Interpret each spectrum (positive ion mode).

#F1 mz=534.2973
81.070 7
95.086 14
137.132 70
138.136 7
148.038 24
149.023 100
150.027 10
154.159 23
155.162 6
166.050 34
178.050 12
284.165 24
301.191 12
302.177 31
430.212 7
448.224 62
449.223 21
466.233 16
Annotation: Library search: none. No confident formula. Neutral losses: C5H8 to 466.233. Fragments with one fitting formula: 154.159 C10H20N+, 137.132 C10H17+. RT = 373 s

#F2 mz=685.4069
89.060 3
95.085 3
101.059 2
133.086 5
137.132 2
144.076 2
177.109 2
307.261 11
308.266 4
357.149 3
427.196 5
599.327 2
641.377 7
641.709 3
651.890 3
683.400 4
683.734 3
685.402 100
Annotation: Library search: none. No confident formula. Fragments with one fitting formula: 144.076 C5H10N3O2+, 137.132 C10H17+, 133.086 C6H13O3+. Commonly read as 133.086 (polyethylene glycol unit), though other structures fit. RT = 384 s

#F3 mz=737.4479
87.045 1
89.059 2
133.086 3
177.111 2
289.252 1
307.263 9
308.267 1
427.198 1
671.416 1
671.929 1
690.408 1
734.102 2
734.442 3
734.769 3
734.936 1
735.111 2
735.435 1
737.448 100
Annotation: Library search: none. No confident formula. Fragments with one fitting formula: 133.086 C6H13O3+, 87.045 C4H7O2+. Commonly read as 133.086 (polyethylene glycol unit), though other structures fit. RT = 390 s

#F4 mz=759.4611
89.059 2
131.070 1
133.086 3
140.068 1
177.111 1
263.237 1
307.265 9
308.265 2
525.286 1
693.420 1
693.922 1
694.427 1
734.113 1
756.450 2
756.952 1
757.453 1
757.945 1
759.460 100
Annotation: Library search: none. No confident formula. Fragments with one fitting formula: 133.086 C6H13O3+, 131.070 C6H11O3+, 89.059 C4H9O2+. Commonly read as 133.086 (polyethylene glycol unit), 89.059 (polyethylene glycol unit), though other structures fit. RT = 390 s

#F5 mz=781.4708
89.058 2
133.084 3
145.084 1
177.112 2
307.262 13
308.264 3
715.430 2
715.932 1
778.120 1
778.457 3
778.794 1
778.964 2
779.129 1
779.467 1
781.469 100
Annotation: Ion formula probably C42H69O13+. This scan alone may not settle the call. RT = 393 s

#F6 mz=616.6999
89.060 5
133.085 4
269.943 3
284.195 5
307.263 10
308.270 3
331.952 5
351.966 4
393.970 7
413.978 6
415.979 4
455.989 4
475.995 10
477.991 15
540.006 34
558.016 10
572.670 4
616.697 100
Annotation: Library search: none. No confident formula. Fragments with one fitting formula: 89.060 C4H9O2+. RT = 396 s

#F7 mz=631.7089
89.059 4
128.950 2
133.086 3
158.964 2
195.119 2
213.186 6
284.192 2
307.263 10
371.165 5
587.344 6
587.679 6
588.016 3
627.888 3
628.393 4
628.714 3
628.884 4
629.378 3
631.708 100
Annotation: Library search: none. No confident formula. Fragments with one fitting formula: 133.086 C6H13O3+, 89.059 C4H9O2+. Commonly read as 133.086 (polyethylene glycol unit), 89.059 (polyethylene glycol unit), though other structures fit. RT = 397 s

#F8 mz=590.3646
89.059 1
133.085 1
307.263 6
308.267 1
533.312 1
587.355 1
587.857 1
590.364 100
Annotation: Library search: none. No confident formula. Fragments with one fitting formula: 133.085 C6H13O3+, 89.059 C4H9O2+. Commonly read as 133.085 (polyethylene glycol unit), though other structures fit. RT = 405 s

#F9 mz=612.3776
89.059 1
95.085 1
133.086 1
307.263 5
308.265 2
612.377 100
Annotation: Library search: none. No confident formula. Fragments with one fitting formula: 133.086 C6H13O3+, 95.085 C7H11+, 89.059 C4H9O2+. Commonly read as 133.086 (polyethylene glycol unit), 89.059 (polyethylene glycol unit), though other structures fit. RT = 407 s

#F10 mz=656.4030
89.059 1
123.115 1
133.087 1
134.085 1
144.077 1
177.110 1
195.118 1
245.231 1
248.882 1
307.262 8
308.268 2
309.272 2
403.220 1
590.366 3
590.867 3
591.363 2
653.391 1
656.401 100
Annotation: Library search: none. No confident formula. Fragments with one fitting formula: 144.077 C5H10N3O2+, 89.059 C4H9O2+. RT = 408 s

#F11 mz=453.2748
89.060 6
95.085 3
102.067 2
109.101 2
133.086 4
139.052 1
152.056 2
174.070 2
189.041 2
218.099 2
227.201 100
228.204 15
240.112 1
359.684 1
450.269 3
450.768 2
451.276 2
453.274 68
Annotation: Tentatively Repaglinide, CCOc1cc(CC(=O)NC(CC(C)C)c2ccccc2N2CCCCC2)ccc1C(=O)O (C27H36N2O4, [M+H]+). This scan alone may not settle the call. RT = 416 s.
Assigned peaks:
- 453.274 C27H37N2O4+ precursor
- 227.201 C14H27O2+
Structure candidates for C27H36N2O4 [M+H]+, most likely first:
- Repaglinide, CCOc1cc(CC(=O)NC(CC(C)C)c2ccccc2N2CCCCC2)ccc1C(=O)O 0.56
- not listed 0.44

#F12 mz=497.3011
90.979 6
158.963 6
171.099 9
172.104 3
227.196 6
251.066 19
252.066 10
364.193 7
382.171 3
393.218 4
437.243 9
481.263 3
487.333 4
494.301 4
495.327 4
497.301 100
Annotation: Ion formula probably C29H41N2O5+. RT = 423 s

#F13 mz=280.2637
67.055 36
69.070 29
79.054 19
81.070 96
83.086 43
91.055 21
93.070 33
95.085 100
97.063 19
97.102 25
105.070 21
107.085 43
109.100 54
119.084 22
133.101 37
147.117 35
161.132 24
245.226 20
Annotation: A weak lead: FA 18:2 amide, C18H33NO, [M+H]+. RT = 450 s.
Assigned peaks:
- 245.226 C18H29+ (H2O + NH3 lost)
- 147.117 C11H15+
- 133.101 C10H13+
- 107.085 C8H11+
- 105.070 C8H9+
- 97.102 C7H13+
- 95.085 C7H11+
- 93.070 C7H9+
- 91.055 C7H7+
- 83.086 C6H11+
- 81.070 C6H9+
- 79.054 C6H7+
- 69.070 C5H9+
- 67.055 C5H7+

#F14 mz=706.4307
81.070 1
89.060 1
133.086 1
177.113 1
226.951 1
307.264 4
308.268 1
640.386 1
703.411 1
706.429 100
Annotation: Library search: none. No confident formula. Fragments with one fitting formula: 133.086 C6H13O3+, 89.060 C4H9O2+, 81.070 C6H9+. Commonly read as 133.086 (polyethylene glycol unit), 89.060 (polyethylene glycol unit), though other structures fit. RT = 454 s

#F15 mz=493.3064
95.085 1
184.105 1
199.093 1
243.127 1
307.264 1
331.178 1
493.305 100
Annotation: Ion formula probably C30H41N2O4+. This scan alone may not settle the call. RT = 475 s.
Assigned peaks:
- 493.305 C30H41N2O4+ precursor
- 331.178 C19H25NO4+•
- 307.264 C20H35O2+
- 95.085 C7H11+

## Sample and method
Source given for the study: Marine Sediment
Mass spectrometer: impact
Extract: 50% methanol
Method: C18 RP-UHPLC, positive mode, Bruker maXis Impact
Material: marine reef sediment
Dataset: SEED Sediment Samples Dec 2018
